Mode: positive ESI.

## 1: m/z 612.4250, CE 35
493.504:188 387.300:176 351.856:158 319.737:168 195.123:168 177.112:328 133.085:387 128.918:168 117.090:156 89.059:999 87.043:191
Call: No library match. No formula scored well. The spectrum may be mixed. It comes off at 3 s.

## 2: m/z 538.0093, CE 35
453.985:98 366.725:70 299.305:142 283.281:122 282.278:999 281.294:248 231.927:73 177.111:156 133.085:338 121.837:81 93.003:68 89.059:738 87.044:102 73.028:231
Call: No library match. No formula scored well. The spectrum may be mixed. It comes off at 5 s.

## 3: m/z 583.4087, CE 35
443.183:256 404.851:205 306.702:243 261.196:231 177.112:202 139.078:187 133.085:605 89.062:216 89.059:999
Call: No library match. No formula scored well. The spectrum may be mixed. It comes off at 5 s.

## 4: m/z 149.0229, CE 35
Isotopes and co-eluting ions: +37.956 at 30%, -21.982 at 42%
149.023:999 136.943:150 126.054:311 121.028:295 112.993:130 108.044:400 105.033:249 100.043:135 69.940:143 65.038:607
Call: Ion formula C8H5O3+; adduct and structure open. It comes off at 14 s.

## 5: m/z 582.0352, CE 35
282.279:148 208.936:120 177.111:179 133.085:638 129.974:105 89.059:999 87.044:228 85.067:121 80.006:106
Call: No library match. No formula scored well. The spectrum may be mixed. It comes off at 19 s.

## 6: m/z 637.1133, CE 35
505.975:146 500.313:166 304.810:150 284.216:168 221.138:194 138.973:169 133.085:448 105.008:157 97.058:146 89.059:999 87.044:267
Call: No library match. No formula scored well. The spectrum may be mixed. It comes off at 35 s.

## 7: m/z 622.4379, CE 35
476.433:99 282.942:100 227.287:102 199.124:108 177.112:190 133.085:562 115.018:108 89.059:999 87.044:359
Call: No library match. No formula scored well. The spectrum may be mixed. It comes off at 46 s.

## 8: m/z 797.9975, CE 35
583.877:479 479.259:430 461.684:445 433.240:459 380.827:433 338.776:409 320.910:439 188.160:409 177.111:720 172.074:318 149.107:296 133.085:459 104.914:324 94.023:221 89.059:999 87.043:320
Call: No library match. No formula scored well. The spectrum may be mixed. It comes off at 49 s.

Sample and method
Source: Homo sapiens
MS platform: Obitrap ID-X Tribrid
Study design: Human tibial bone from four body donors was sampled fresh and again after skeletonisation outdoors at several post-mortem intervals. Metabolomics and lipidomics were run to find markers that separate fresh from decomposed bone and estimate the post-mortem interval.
Material: tibial bone
Method: HILIC, positive ESI, metabolomics
Clinical group: deceased body donor
Time: 834 days post-mortem
Decomposition stage: Skeletonised
Title: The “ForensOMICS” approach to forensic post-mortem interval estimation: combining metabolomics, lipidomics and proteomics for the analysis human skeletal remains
